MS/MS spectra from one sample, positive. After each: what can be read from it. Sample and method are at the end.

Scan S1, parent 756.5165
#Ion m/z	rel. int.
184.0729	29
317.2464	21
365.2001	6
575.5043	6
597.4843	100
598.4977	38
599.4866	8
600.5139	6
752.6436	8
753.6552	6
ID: Tentative composition C41H75NO9P+. Confidence 0.81. Eluted at 8.7 min.
Peaks: 184.0729 = C5H15NO4P+; 317.2464 = C21H33O2+; 575.5043 = C37H67O4+ (loss of C4H8NO5P); 598.4977 = C35H69NO4P+ (loss of C6H6O5); 600.5139 = C35H71NO4P+ (loss of C6H4O5)

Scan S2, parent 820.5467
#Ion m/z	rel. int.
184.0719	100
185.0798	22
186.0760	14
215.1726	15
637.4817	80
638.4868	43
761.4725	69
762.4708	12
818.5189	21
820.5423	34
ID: Tentative composition C44H80NNaO9P+. Confidence 0.74. Eluted at 8.7 min.
Peaks: 184.0719 = C9H12O4+•; 185.0798 = C9H13O4+; 638.4868 = C35H70NNaO5P+ (loss of C9H10O4); 761.4725 = C41H71NaO9P+ (loss of C3H9N); 762.4708 = C40H70NNaO9P+ (loss of C4H10); 820.5423 = precursor

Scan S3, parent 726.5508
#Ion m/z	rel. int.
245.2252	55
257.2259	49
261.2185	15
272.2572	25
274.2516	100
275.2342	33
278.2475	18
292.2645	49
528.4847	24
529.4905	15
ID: Tentatively the lipid HexCer 35:3;O3 (C41H75NO9, [M+H]+). Confidence 0.57. Eluted at 8.7 min.
Peaks: 245.2252 = C18H29+; 257.2259 = C19H29+; 272.2572 = C16H34NO2+; 274.2516 = C19H32N+; 278.2475 = C18H32NO+; 292.2645 = C19H34NO+

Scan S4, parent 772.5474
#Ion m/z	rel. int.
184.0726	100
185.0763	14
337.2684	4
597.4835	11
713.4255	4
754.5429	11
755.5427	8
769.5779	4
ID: Probably PC 34:3;O, C42H78NO9P, as [M+H]+. Confidence 0.74. Eluted at 8.8 min.
Peaks: 184.0726 = C5H15NO4P+; 597.4835 = C32H70O7P+ (loss of C10H9NO2)

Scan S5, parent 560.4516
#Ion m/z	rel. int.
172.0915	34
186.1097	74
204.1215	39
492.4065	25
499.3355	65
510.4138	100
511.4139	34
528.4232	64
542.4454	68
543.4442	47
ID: Tentative composition C31H62NO7+. Eluted at 8.8 min.

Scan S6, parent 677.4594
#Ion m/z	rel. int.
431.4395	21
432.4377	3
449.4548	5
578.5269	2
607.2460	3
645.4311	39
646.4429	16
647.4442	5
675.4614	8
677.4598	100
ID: Tentative composition C37H66NaO9+. Confidence 0.81. Eluted at 8.8 min.
Peaks: 645.4311 = C36H62NaO8+ (loss of CH4O); 646.4429 = C36H63NaO8+•; 677.4598 = precursor

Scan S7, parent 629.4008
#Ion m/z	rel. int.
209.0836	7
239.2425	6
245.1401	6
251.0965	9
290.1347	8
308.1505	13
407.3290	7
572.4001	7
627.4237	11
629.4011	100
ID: Tentative composition C35H58NaO8+. Another ion of the same compound would help confirm this. Eluted at 9.0 min.

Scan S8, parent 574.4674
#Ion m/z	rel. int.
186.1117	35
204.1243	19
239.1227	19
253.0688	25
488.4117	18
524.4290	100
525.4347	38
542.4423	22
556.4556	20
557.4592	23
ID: Losses from the precursor: H2O to 556.4556, CH4O to 542.4423. No confident formula. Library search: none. Eluted at 9.1 min.

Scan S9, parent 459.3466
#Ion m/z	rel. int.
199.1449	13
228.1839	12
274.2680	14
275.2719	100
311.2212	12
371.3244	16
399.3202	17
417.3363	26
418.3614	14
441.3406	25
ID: Composition C29H47O4+; not identified further. Eluted at 9.4 min.

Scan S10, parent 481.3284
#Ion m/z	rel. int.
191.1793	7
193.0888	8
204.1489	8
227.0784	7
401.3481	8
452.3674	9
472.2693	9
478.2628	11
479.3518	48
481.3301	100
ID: Composition C29H46NaO4+; not identified further. Another ion of the same compound would help confirm this. Eluted at 9.4 min.

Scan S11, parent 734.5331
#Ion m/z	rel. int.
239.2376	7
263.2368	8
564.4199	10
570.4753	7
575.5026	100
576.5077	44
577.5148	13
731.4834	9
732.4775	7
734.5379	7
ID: Ion C39H77NO9P+, likely [M+NH4]+ of C39H73O9P; structure open. Confidence 0.74. Eluted at 9.4 min.
Peaks: 239.2376 = C16H31O+; 263.2368 = C18H31O+; 575.5026 = C37H67O4+ (loss of C2H10NO5P); 734.5379 = precursor
Possible structures for C39H73O9P [M+NH4]+ (probability): Phosphatidyl ethanol, CCCCCCC=CCCCCCCCC(=O)OC(COC(=O)CCCCCCCC=CCCCCCCCC)COP(=O)(O)OCCO 0.13; something else 0.87

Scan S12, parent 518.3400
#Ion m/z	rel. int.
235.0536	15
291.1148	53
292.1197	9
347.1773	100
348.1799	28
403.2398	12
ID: Ion C30H49NO4P+, likely [M+NH4]+ of C30H45O4P; structure open. Confidence 0.81. Eluted at 9.4 min.
Peaks: 291.1148 = C16H20O3P+; 347.1773 = C20H28O3P+ (loss of C10H21NO); 403.2398 = C24H36O3P+ (loss of C6H13NO)
Possible structures for C30H45O4P [M+NH4]+ (probability): CC(=O)OP(Oc1ccc(C(C)(C)C)cc1C(C)(C)C)Oc1ccc(C(C)(C)C)cc1C(C)(C)C (in silico) 0.20; something else 0.80

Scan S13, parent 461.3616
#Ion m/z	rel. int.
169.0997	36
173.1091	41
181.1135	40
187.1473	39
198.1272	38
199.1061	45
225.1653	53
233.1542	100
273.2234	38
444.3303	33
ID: Tentative composition C29H49O4+. Much of the strong signal is not assigned to this ion. Eluted at 9.5 min.

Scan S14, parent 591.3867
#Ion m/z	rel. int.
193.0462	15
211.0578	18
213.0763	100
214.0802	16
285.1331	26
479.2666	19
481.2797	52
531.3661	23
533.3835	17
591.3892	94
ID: Tentative composition C32H56NaO8+. Confidence 0.57. Eluted at 9.6 min.
Peaks: 193.0462 = C8H10NaO4+; 211.0578 = C8H12NaO5+; 213.0763 = C10H13O5+; 285.1331 = C14H21O6+; 531.3661 = C30H52NaO6+ (loss of C2H4O2); 533.3835 = C32H53O6+ (loss of H3NaO2); 591.3892 = precursor

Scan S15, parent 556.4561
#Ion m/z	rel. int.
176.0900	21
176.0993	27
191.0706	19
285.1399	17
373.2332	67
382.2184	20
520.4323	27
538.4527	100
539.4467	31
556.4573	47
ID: Tentative composition C32H62NO6+. Eluted at 9.6 min.

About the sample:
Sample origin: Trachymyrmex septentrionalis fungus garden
MS platform: maXis
Material: fungus garden
Extract: dichloromethane/methanol
Method: C18 reversed phase, ESI, maXis Q-TOF
Study: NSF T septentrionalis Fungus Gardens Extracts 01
